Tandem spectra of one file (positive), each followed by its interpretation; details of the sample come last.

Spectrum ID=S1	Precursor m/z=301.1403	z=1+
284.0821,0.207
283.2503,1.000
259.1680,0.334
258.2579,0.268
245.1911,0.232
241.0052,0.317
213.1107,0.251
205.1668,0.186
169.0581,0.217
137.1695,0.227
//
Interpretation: Tentative composition C16H22NaO4+. Much of the strong signal is not assigned to this ion. RT 1577 s.

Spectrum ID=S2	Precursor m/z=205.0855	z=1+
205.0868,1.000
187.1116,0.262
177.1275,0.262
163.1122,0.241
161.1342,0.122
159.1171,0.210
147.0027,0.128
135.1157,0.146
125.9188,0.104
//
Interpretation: Tentative composition C12H13O3+. A better scan would help confirm this. RT 1577 s.

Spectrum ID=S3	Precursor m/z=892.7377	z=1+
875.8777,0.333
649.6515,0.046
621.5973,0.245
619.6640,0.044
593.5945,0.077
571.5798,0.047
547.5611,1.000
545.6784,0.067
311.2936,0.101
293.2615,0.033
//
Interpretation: Composition C57H98NO6+; not identified further. A better scan would help confirm this. RT 1585 s.

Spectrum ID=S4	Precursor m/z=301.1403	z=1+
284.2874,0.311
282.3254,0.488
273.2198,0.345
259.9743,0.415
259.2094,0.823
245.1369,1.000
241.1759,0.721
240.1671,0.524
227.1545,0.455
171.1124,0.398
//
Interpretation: Tentative composition C16H22NaO4+. A better scan would help confirm this. Much of the strong signal is not assigned to this ion. RT 1587 s.

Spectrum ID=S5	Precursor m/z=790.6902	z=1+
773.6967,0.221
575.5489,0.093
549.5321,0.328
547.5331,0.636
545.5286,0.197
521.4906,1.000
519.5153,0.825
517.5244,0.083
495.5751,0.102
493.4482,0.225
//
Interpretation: Composition C49H92NO6+; not identified further. Likely class: Glycerolipids. A better scan would help confirm this. (p = 0.96). RT 1587 s.
Annotated peaks: 545.5286 C37H69O2+ | 519.5153 C35H67O2+

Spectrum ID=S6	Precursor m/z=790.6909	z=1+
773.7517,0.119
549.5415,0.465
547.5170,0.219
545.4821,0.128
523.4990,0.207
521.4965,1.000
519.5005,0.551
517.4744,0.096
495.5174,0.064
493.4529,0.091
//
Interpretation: Composition C49H92NO6+; not identified further. A better scan would help confirm this. RT 1597 s.

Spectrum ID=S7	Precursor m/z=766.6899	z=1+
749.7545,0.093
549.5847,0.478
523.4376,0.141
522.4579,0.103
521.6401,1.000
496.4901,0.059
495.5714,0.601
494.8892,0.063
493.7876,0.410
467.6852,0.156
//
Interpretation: Tentative composition C47H92NO6+. RT 1599 s.

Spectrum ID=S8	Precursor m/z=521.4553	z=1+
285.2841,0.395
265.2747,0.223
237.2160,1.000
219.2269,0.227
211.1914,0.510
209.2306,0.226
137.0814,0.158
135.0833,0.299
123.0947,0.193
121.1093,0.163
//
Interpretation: Tentative composition C33H61O4+. A better scan would help confirm this. Much of the strong signal is not assigned to this ion. RT 1601 s.

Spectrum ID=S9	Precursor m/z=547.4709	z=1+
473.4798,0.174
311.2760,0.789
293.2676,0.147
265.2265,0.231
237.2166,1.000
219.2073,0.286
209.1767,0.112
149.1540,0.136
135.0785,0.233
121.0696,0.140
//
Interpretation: Tentative composition C35H63O4+. A better scan would help confirm this. Much of the strong signal is not assigned to this ion. RT 1601 s.

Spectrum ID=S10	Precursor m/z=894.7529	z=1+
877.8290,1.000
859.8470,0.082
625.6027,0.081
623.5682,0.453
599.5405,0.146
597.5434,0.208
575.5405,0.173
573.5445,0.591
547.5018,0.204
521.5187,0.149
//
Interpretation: Tentative composition C57H100NO6+. RT 1604 s.

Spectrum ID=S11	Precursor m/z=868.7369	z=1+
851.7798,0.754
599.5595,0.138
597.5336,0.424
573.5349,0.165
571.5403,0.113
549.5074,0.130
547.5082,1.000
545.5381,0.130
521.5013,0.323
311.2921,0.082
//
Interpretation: Tentative composition C55H98NO6+. RT 1606 s.

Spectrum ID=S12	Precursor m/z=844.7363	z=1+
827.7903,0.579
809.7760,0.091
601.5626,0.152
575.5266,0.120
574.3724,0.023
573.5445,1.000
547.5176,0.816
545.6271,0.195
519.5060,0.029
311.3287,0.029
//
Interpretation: Tentative composition C53H98NO6+. RT 1607 s.

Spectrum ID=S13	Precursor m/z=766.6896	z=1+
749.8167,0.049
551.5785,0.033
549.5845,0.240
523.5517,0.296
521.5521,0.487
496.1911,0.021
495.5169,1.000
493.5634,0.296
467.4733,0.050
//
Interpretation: Composition C47H92NO6+; not identified further. A better scan would help confirm this. RT 1608 s.

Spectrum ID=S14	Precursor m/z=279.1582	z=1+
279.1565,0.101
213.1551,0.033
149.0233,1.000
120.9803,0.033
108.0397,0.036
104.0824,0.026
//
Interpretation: Likely formula C16H22O4 ([M+H]+, ion C16H23O4+). Likely class: Benzene and substituted derivatives. (p = 0.77). RT 1608 s.
Possible structures for C16H22O4 [M+H]+ (probability): Dibutyl phthalate, CCCCOC(=O)c1ccccc1C(=O)OCCCC: 0.27 | Diisobutyl phthalate, CC(C)COC(=O)c1ccccc1C(=O)OCC(C)C: 0.07 | Octyl hydrogen phthalate, CCCCCCCCOC(=O)c1ccccc1C(=O)O: 0.07 | other: 0.59
Annotated peaks: 279.1565 C16H23O4+ (precursor) | 149.0233 C8H5O3+ (C8H18O lost)

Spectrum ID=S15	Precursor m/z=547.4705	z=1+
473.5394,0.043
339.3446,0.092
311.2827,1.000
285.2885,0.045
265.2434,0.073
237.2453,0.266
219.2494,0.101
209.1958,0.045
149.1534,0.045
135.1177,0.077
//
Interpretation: Composition C35H63O4+; not identified further. A better scan would help confirm this. Much of the strong signal is not assigned to this ion. RT 1610 s.

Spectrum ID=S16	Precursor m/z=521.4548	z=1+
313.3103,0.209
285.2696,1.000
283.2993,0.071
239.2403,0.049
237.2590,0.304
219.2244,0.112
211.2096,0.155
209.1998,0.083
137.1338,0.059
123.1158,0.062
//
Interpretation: Composition C33H61O4+; not identified further. A better scan would help confirm this. Much of the strong signal is not assigned to this ion. RT 1611 s.

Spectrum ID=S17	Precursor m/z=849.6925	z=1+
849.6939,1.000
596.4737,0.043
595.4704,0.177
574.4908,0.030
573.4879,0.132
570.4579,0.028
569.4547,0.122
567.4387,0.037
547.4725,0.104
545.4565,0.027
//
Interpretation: Tentative composition C53H94NaO6+. RT 1613 s.
Annotated peaks: 849.6939 C53H94NaO6+ (precursor) | 573.4879 C37H65O4+ | 547.4725 C35H63O4+ | 545.4565 C35H61O4+

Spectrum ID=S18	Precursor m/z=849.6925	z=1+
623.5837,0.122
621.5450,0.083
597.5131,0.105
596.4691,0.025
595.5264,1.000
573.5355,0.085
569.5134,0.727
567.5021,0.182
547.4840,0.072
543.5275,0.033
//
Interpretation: Tentative composition C53H94NaO6+. RT 1613 s.
Annotated peaks: 595.5264 C35H72NaO5+ | 569.5134 C35H69O5+ | 547.4840 C37H64NaO+

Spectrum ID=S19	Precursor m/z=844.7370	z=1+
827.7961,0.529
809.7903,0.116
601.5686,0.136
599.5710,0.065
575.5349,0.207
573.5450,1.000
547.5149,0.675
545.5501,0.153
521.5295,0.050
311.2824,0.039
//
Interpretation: Tentative composition C53H98NO6+. RT 1614 s.

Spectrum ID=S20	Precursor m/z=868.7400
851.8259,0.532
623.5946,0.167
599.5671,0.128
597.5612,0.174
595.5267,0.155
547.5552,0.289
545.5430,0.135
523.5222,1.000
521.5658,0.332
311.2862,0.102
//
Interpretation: Tentative composition C55H98NO6+. A better scan would help confirm this. RT 1615 s.

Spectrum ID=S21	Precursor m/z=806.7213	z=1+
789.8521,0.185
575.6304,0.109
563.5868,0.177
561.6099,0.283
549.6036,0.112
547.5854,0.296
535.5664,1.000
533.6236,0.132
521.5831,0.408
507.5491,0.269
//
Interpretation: Tentative composition C50H96NO6+. A better scan would help confirm this. RT 1618 s.

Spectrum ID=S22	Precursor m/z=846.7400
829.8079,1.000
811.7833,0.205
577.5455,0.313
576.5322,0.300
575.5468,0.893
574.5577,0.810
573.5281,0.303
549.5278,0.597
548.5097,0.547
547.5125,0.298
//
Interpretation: Tentative composition C53H98NO6+. What was isolated is the M+2 isotope of that ion. RT 1619 s.

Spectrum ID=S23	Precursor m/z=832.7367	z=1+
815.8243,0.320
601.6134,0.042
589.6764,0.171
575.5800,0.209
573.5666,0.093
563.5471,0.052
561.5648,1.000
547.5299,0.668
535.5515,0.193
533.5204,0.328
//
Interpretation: Tentative composition C52H98NO6+. A better scan would help confirm this. RT 1620 s.

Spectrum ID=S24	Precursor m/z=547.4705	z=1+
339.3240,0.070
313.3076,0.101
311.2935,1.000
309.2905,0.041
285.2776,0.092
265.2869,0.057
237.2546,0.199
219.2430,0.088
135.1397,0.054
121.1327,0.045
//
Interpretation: Tentative composition C35H63O4+. (p = 0.57). RT 1620 s.
Annotated peaks: 311.2935 C20H39O2+

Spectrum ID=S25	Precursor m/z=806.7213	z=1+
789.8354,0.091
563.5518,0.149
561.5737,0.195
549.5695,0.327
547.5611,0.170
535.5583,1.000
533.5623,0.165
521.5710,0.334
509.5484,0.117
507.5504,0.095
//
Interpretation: Tentative composition C50H96NO6+. A better scan would help confirm this. RT 1626 s.

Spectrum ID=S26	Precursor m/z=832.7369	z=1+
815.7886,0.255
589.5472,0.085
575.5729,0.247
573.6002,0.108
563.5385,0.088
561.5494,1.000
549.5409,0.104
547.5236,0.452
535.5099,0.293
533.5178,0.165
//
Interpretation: Tentative composition C52H98NO6+. A better scan would help confirm this. (p = 0.83). RT 1628 s.
Annotated peaks: 563.5385 C37H71O3+ | 535.5099 C35H67O3+

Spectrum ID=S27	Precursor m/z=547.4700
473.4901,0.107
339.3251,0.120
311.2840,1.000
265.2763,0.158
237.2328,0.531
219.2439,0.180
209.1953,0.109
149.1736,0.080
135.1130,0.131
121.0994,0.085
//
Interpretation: Composition C35H63O4+; not identified further. A better scan would help confirm this. Much of the strong signal is not assigned to this ion. RT 1636 s.

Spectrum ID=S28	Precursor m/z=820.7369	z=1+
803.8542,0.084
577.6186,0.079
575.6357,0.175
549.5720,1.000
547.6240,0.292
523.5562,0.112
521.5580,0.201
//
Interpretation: Tentative composition C51H98NO6+. A better scan would help confirm this. RT 1640 s.

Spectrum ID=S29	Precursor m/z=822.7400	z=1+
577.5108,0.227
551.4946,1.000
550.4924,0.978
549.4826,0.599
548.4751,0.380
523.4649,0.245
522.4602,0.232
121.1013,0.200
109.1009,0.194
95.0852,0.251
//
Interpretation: Small ions: 121.1013 C9H13+, 109.1009 C8H13+, 95.0852 C7H11+. RT 1643 s.

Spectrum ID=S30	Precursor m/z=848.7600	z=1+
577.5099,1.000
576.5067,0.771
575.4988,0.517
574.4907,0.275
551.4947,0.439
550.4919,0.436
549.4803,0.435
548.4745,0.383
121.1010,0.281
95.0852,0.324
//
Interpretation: Tentative composition C53H100NO6+. What was isolated is the M+2 isotope of that ion. RT 1644 s.

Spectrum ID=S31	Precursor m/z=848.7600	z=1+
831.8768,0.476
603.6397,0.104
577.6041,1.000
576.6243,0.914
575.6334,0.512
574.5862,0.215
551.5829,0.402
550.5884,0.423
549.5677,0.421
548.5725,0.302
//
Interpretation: Tentative composition C53H100NO6+. What was isolated is the M+2 isotope of that ion. RT 1644 s.

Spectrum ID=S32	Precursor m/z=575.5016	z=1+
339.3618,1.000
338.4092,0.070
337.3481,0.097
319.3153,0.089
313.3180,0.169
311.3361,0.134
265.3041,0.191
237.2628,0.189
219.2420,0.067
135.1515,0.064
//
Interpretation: Tentative composition C37H67O4+. (p = 0.54). RT 1645 s.
Annotated peaks: 339.3618 C23H47O+

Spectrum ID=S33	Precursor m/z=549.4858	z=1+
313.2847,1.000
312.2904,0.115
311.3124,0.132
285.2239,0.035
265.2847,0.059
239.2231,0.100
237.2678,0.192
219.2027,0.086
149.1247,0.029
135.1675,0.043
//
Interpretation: Composition C35H65O4+; not identified further. A better scan would help confirm this. Much of the strong signal is not assigned to this ion. RT 1645 s.

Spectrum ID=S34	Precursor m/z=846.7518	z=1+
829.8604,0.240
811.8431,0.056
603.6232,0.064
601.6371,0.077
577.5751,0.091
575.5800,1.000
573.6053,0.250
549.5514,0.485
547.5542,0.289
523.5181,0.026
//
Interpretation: Tentative composition C53H100NO6+. A better scan would help confirm this. RT 1646 s.

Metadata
Sample origin: Homo sapiens
Acquired on: LTQ Orbitrap Velos
Time: 72 h
Method: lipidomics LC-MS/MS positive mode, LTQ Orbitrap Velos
Extract: chloroform/methanol lipid phase (MPLEx)
Material: hepatocarcinoma cell line cells
Treatment: Ebola virus infection
Study: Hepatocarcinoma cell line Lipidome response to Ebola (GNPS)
